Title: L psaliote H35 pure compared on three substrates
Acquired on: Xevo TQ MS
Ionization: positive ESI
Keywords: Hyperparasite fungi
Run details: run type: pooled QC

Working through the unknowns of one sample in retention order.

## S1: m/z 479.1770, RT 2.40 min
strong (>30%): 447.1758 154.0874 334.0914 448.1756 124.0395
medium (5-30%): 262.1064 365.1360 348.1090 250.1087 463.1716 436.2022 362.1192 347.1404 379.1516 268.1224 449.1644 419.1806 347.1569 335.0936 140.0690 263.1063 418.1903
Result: Fragments with one fitting formula: 124.0395 C6H6NO2+. Formula: undetermined. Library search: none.

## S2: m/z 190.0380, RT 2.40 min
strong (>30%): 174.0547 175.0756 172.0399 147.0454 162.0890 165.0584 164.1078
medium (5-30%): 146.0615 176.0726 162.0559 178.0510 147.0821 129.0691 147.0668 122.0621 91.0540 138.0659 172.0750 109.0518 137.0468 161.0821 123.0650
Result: Fragments with one fitting formula: 138.0659 C6H8N3O+. Formula: undetermined. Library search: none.

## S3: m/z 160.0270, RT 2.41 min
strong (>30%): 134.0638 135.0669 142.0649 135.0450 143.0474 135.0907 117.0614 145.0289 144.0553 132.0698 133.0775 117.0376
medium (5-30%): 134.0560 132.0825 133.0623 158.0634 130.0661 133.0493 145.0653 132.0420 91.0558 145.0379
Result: Formula: undetermined. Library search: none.

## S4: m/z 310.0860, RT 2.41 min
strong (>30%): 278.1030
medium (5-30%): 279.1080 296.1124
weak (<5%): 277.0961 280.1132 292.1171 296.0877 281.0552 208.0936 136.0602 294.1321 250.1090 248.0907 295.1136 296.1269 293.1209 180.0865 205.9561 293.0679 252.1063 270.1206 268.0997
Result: Formula candidates: C14H17NO5P+ (38% of fragment height). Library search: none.

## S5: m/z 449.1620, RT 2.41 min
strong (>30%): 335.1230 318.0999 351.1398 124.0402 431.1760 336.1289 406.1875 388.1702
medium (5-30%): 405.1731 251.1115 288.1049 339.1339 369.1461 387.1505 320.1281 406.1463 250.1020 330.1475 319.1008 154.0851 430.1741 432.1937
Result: Mass differences fit CO2 to 405.1731. Fragments with one fitting formula: 124.0402 C6H6NO2+. Formula: undetermined. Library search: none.

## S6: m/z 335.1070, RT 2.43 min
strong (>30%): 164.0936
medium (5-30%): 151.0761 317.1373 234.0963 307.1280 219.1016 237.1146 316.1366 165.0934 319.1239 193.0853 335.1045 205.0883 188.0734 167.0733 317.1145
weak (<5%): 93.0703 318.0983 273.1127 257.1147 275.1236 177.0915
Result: Tentative composition C16H19N2O4S+.

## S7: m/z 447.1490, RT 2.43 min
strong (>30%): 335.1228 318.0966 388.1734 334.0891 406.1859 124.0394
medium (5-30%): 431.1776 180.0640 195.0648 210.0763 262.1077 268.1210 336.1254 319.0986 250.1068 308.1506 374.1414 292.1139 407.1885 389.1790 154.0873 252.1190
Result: Fragments with one fitting formula: 154.0873 C8H12NO2+, 124.0394 C6H6NO2+. Formula: undetermined. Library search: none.

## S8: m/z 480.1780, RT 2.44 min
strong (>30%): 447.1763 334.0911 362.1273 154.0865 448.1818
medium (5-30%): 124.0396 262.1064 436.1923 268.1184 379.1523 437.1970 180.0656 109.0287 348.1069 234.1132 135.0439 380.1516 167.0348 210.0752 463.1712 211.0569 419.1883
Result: Fragments with one fitting formula: 154.0865 C8H12NO2+, 124.0396 C6H6NO2+, 109.0287 C6H5O2+. Formula: undetermined. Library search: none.

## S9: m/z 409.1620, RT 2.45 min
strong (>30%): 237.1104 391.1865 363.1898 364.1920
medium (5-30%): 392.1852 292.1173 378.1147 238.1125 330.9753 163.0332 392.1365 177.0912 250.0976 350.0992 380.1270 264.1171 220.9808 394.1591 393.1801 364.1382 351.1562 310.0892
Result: Mass differences fit NH3 to 392.1365. Formula: undetermined. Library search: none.

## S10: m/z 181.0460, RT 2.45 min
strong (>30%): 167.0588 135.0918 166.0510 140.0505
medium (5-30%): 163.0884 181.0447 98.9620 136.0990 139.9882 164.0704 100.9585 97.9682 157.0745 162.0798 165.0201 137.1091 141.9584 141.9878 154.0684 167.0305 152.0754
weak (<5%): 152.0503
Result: Formula: undetermined. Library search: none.

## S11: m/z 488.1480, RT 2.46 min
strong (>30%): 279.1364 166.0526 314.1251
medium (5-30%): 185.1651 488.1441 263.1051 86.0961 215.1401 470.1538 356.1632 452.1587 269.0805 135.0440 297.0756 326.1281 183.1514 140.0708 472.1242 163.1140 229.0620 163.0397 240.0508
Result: Fragments with one fitting formula: 140.0708 C7H10NO2+, 86.0961 C5H12N+. Possible markers: 86.0961 (leucine or isoleucine immonium). Formula: undetermined. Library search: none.

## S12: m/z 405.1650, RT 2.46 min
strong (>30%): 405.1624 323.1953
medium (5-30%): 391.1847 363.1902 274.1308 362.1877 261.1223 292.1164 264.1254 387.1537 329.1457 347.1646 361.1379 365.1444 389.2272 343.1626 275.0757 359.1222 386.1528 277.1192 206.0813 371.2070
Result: Mass differences fit H2O to 387.1537, C2H6O to 359.1222. Formula: undetermined. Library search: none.

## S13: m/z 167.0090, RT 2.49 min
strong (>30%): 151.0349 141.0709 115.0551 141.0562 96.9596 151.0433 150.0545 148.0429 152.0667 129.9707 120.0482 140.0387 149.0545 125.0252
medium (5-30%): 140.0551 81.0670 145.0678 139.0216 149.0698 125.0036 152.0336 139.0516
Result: Formula: undetermined. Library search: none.

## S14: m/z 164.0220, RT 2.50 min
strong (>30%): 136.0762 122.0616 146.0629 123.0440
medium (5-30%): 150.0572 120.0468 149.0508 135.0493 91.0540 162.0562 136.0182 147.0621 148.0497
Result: Formula: undetermined. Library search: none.

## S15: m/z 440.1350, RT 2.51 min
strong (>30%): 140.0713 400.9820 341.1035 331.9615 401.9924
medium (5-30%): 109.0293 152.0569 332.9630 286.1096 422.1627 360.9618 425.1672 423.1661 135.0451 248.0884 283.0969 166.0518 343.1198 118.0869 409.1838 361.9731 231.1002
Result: Fragments with one fitting formula: 140.0713 C7H10NO2+, 118.0869 C5H12NO2+, 109.0293 C6H5O2+. Formula: undetermined. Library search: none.

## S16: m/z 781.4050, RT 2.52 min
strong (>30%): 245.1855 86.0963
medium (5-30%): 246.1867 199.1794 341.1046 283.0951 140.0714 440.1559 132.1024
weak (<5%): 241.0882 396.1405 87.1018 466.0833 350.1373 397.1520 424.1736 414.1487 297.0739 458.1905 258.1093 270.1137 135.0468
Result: Fragments with one fitting formula: 140.0714 C7H10NO2+, 132.1024 C6H14NO2+, 86.0963 C5H12N+. Possible markers: 86.0963 (leucine or isoleucine immonium). Formula: undetermined. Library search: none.

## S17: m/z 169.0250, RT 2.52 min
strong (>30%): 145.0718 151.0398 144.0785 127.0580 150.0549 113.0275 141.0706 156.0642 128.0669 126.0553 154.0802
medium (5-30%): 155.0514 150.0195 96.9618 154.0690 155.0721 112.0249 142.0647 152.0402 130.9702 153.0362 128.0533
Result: Formula: undetermined. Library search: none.

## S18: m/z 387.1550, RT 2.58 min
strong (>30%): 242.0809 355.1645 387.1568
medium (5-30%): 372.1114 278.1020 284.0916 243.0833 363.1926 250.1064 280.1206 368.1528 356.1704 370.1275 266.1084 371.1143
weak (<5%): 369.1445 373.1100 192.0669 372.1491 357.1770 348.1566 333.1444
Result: Formula: undetermined. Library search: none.

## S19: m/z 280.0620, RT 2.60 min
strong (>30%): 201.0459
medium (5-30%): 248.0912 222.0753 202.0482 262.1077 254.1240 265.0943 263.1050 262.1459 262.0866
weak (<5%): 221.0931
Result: Tentative composition C11H15NNaO4S+.
Chance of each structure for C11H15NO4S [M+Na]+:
- 0.26 Etebenecid, CCN(CC)S(=O)(=O)c1ccc(C(=O)O)cc1
- 0.74 something else
Peak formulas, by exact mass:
- 201.0459 C8H11NO3S+•

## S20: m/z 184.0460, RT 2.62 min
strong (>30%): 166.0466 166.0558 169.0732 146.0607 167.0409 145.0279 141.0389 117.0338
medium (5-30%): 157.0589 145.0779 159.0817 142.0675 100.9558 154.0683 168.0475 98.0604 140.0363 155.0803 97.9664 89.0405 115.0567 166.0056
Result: Mass differences fit HNCO to 141.0389. Formula: undetermined. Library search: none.

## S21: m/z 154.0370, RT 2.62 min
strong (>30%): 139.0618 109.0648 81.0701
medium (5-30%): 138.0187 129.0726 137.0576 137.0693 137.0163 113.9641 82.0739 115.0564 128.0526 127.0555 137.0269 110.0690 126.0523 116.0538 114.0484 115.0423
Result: Formula: undetermined. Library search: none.

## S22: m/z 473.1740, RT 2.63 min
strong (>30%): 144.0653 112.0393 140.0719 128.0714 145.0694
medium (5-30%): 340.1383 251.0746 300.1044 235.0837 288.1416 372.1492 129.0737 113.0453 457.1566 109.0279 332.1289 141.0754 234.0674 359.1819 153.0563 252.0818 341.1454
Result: Fragments with one fitting formula: 144.0653 C6H10NO3+, 128.0714 C6H10NO2+, 112.0393 C5H6NO2+. Formula: undetermined. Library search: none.
